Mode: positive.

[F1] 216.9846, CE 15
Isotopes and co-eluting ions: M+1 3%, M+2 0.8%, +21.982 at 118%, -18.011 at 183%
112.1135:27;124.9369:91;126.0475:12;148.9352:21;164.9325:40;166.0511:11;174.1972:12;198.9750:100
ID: Reads as inorganic or metal-containing ion. Elutes at 680 s.

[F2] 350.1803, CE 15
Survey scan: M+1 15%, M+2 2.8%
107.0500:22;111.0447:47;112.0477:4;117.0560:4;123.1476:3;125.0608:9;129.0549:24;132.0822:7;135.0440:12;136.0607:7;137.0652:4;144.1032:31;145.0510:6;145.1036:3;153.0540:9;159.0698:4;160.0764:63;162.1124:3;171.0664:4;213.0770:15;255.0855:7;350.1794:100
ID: Low-mass fragments fit 129.0549 C6H9O3+, 125.0608 C7H9O2+, 111.0447 C6H7O2+, 107.0500 C7H7O+. No formula scored well. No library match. Elutes at 661 s.

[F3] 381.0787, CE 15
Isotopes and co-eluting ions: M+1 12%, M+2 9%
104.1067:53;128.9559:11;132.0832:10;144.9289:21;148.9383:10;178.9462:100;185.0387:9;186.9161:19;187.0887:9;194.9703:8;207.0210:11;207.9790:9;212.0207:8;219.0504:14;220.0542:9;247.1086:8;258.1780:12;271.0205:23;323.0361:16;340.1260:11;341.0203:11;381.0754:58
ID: Reads as inorganic or metal-containing ion. This scan alone may not settle the call. Elutes at 665 s.

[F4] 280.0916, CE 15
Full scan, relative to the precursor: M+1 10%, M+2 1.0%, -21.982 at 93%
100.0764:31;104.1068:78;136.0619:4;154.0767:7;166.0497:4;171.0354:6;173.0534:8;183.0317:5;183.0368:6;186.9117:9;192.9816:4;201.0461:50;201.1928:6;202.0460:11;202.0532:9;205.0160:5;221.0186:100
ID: C8H20NO6P, seen as [M+Na]+; assigned to Glycero-3-phosphocholine, C[N+](C)(C)CCOP(=O)([O-])OCC(O)CO. Likely class: Glycerophospholipids. This scan alone may not settle the call. Elutes at 668 s.
Peak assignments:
  100.0764 = C5H10NO+
  104.1068 = C5H14NO+ choline
  221.0186 = C5H11NaO6P+
Structure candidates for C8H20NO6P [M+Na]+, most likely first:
  Glycero-3-phosphocholine, C[N+](C)(C)CCOP(=O)([O-])OCC(O)CO: 91%
  something else: 9%

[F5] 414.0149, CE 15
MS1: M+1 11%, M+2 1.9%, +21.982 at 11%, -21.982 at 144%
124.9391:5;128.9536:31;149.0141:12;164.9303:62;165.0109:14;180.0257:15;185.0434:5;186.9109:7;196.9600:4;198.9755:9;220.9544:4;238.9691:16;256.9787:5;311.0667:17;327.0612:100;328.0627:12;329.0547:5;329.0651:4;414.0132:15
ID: Reads as inorganic or metal-containing ion. This scan alone may not settle the call. Elutes at 675 s.

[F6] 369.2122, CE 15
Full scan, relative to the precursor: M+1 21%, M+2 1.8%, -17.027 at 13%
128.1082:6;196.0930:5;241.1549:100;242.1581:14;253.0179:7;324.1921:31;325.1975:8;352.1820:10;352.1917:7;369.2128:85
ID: Mass differences fit CH3NO to 324.1921. Candidate ion formulas, none certain: C17H29N4O5+ (43% of fragment height). The first would be C17H28N4O5 as [M+H]+. Under C17H29N4O5+: assigned ions: 324.1921 C16H26N3O4+, 241.1549 C12H21N2O3+, 196.0930 C5H14N3O5+, 128.1082 C7H14NO+. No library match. Elutes at 663 s.

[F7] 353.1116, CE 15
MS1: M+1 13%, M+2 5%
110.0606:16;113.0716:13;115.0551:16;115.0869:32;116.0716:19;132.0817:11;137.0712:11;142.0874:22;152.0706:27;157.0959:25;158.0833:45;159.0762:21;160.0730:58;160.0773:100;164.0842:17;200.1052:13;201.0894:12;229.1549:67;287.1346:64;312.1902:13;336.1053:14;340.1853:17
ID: Low-mass fragments fit 159.0762 C6H11N2O3+, 142.0874 C7H12NO2+, 137.0712 C7H9N2O+, 132.0817 C9H10N+, 116.0716 C5H10NO2+, 115.0869 C5H11N2O+, 115.0551 C9H7+, 113.0716 C5H9N2O+, 110.0606 C6H8NO+. No formula scored well. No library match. Elutes at 658 s.

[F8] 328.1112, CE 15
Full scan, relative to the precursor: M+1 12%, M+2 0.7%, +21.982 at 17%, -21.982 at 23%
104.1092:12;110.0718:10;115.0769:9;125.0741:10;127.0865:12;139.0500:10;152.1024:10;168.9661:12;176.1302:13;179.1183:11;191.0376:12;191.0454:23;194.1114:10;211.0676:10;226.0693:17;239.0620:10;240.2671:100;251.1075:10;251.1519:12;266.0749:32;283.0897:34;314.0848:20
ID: Low-mass fragments fit 139.0500 C6H7N2O2+, 110.0718 C5H8N3+. No formula scored well. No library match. Elutes at 666 s.

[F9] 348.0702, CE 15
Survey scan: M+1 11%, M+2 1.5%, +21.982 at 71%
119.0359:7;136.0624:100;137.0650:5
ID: Likely adenosine 5'-monophosphate, Nc1ncnc2c1ncn2C1OC(COP(=O)(O)O)C(O)C1O or a close isomer (C10H14N5O7P, [M+H]+). Elutes at 670 s.
Peak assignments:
  119.0359 = C5H3N4+
  136.0624 = C5H6N5+
Structure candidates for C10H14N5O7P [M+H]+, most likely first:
  adenosine 5'-monophosphate, Nc1ncnc2c1ncn2C1OC(COP(=O)(O)O)C(O)C1O: 30%
  3'-AMP, Nc1ncnc2c1ncn2C1OC(CO)C(OP(=O)(O)O)C1O: 5%
  2'-Adenylic acid, Nc1ncnc2c1ncn2C1OC(CO)C(O)C1OP(=O)(O)O: 4%
  something else: 61%

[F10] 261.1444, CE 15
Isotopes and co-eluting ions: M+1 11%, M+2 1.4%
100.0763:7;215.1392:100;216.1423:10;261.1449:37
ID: Ion C11H21N2O5+, likely [M+H]+ of C11H20N2O5; structure open. Likely class: Carboxylic acids and derivatives. Elutes at 665 s.
Peak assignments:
  100.0763 = C5H10NO+
  215.1392 = C10H19N2O3+
  261.1449 = precursor

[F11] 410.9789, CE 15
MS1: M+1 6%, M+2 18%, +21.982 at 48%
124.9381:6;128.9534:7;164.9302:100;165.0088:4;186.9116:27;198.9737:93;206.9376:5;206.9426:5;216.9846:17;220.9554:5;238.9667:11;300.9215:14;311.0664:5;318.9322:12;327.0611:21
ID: Reads as inorganic or metal-containing ion. Elutes at 679 s.

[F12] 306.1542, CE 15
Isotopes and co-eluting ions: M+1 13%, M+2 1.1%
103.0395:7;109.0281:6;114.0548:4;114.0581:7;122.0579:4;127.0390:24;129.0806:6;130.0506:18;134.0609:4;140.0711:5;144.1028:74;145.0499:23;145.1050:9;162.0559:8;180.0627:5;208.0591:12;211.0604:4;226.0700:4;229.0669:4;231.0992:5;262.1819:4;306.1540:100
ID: Tentatively the lipid CAR 6:1;O3 (C13H23NO7, [M+H]+). Elutes at 654 s.
Peak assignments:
  103.0395 = C4H7O3+
  109.0281 = C6H5O2+
  114.0548 = C5H8NO2+
  127.0390 = C6H7O3+
  130.0506 = C5H8NO3+
  134.0609 = C8H8NO+
  140.0711 = C7H10NO2+
  144.1028 = C7H14NO2+
  145.0499 = C6H9O4+
  162.0559 = C9H8NO2+
  211.0604 = C10H11O5+
  306.1540 = precursor

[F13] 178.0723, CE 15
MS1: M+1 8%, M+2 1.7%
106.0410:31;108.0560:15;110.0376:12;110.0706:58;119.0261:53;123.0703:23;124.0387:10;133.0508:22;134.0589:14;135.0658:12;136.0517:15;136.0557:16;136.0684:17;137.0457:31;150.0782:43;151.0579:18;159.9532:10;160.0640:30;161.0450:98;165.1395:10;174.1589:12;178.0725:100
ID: Composition C7H8N5O+; not identified further. This scan alone may not settle the call. Elutes at 663 s.

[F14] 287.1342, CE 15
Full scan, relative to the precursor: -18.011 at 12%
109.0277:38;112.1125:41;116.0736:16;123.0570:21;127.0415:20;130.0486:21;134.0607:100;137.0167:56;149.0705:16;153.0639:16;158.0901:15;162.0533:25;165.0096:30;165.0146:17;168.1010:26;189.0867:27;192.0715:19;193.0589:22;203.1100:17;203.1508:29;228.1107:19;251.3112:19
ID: No formula scored well. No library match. Elutes at 659 s.

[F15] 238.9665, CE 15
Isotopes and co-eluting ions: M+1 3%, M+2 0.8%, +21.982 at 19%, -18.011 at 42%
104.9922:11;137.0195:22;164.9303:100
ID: Reads as inorganic or metal-containing ion. Elutes at 680 s.

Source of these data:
Acquired on: Waters SYNAPT G2-S
